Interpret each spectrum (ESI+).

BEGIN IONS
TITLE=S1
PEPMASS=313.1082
107.0501 22 C7H7O+
145.0686 11
207.0821 10
210.0693 12
221.0964 39 C16H13O+ loss of C2H4O4
223.0771 9
225.0907 46 C15H13O2+ loss of C3H4O3
249.0907 63 C17H13O2+ loss of CH2O2 + H2O
250.0950 16
260.0846 10
267.1018 100 C17H15O3+ loss of CH2O2
268.1044 21
277.0876 30 C18H13O3+ loss of 2 H2O
295.0945 29
END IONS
Ion C18H17O5+, likely [M+H]+ of C18H16O5; structure open. Observed at 241 s.

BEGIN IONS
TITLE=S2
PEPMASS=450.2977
110.0710 38 C5H8N3+
119.0860 5 C9H11+
133.1056 6
136.0631 7 C7H8N2O+•
156.0770 29 C6H10N3O2+
199.1385 6
387.0732 5
404.2901 33 C23H38N3O3+ loss of CH2O2
405.2210 7
405.2954 13
406.3008 8
447.2776 22
448.2769 7
450.2971 100 C24H40N3O5+ precursor
END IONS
Ion C24H40N3O5+, likely [M+H]+ of C24H39N3O5; structure open. This scan alone may not settle the call. Observed at 272 s.

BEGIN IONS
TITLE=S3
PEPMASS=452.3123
95.0605 3 C5H7N2+
110.0709 41 C5H8N3+
111.0753 4
112.0859 7
140.0720 4
156.0765 48 C6H10N3O2+
157.0813 5
159.1156 4
173.1319 5
406.3062 23 C23H40N3O3+ loss of CH2O2
407.3089 11
408.3229 6 C23H42N3O3+ loss of CO2
450.2956 7
452.3130 100 C24H42N3O5+ precursor
END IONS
Ion C24H42N3O5+, likely [M+H]+ of C24H41N3O5; structure open. This scan alone may not settle the call. Observed at 276 s.
Candidates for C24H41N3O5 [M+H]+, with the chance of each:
0.09 O=C(O)CCCCCCCCCCCCCCCCC(=O)NC(Cc1cnc[nH]1)C(=O)O (in silico)
0.05 O=C(CCCCCCCC1OC1CCCCCCCCO)NC(Cc1cnc[nH]1)C(=O)O (in silico)
0.86 other

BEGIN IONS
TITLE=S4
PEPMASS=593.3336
343.1663 100 C19H23N2O4+
344.1730 100 C19H24N2O4+•
345.1766 20
466.2346 5 C26H32N3O5+
467.2420 4
468.2503 23 C26H34N3O5+
469.2571 18 C26H35N3O5+•
470.2611 5
591.3193 13
593.3344 38 C33H45N4O6+ precursor
END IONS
Ion C33H45N4O6+, likely [M+H]+ of C33H44N4O6; structure open. Observed at 266 s.
Candidates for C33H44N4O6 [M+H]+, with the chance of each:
0.12 CCC1=C(C)C(=O)NC1CC1=NC(=Cc2[nH]c(CC3NC(=O)C(CC)C3C)c(C)c2CCC(=O)O)C(CCC(=O)O)=C1C (in silico)
0.04 CCC=C(C)C(Cc1[nH]c(C=C2N=C(CC3NC(=O)C(C)=C3CC)C(C)=C2CCC(=O)O)c(CCC(=O)O)c1C)NC=O
0.84 other

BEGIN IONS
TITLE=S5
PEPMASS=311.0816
92.0494 18 C6H6N+ (piece *c1ccc(N)cc1)
108.0446 30 C6H6NO+
125.0586 4
127.0500 4 C5H7N2O2+
154.0621 12 C6H8N3O2+ (piece *Nc1cc(OC)nc(OC)n1)
155.0696 7
156.0118 42 C6H6NO2S+ (piece *S(=O)(=O)c1ccc(N)cc1)
156.0775 100 C6H10N3O2+ (piece *Nc1cc(OC)nc(OC)n1)
157.0817 6
173.0582 9
218.0247 6
230.0808 4
245.1044 11 C12H13N4O2+ loss of H2O2S
311.0814 17 C12H15N4O4S+ precursor
END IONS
[M+H]+ of C12H14N4O4S, probably Sulfadimethoxine, COc1cc(NS(=O)(=O)c2ccc(N)cc2)nc(OC)n1. Class: Benzene and substituted derivatives. Observed at 254 s.
Candidates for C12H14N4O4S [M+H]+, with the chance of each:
0.79 Sulfadimethoxine, COc1cc(NS(=O)(=O)c2ccc(N)cc2)nc(OC)n1
0.09 sulphamoprine, COc1cc(OC)nc(NS(=O)(=O)c2ccc(N)cc2)n1
0.05 Sulfadoxine, COc1ncnc(NS(=O)(=O)c2ccc(N)cc2)c1OC
0.07 other

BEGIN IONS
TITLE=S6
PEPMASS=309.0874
95.0861 3
107.0833 3
156.0781 5
205.0761 6 C14H9N2+
206.0837 16 C14H10N2+•
207.0910 9
217.0768 4
234.0805 3
235.0877 10 C15H11N2O+ loss of C2H2O3
263.0824 100 C16H11N2O2+ loss of CH2O2
264.0858 22
281.0930 15 C16H13N2O3+ loss of CO
282.0957 4
309.0897 6 C17H13N2O4+ precursor
END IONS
[M+H]+ of C17H12N2O4, probably Flazin, O=C(O)c1cc2c([nH]c3ccccc32)c(-c2ccc(CO)o2)n1. Observed at 265 s.
Candidates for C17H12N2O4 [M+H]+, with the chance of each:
0.81 Flazin, O=C(O)c1cc2c([nH]c3ccccc32)c(-c2ccc(CO)o2)n1
0.19 other

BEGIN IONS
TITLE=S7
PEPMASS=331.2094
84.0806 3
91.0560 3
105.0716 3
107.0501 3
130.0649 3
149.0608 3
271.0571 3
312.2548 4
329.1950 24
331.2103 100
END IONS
Low-mass fragments fit 130.0649 C9H8N+, 107.0501 C7H7O+, 84.0806 C5H10N+. Observed at 249 s.

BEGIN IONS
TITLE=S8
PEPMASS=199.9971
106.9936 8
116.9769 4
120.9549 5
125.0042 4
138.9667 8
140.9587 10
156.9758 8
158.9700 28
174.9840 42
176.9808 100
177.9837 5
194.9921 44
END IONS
Reads as inorganic or metal-containing ion. Observed at 273 s.

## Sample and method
Sample origin: Mus musculus
MS platform: maXis
Study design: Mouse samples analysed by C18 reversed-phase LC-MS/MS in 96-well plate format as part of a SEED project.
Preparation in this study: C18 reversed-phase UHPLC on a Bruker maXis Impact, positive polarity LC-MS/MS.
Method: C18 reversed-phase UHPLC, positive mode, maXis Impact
Title: SEED - select analysis files
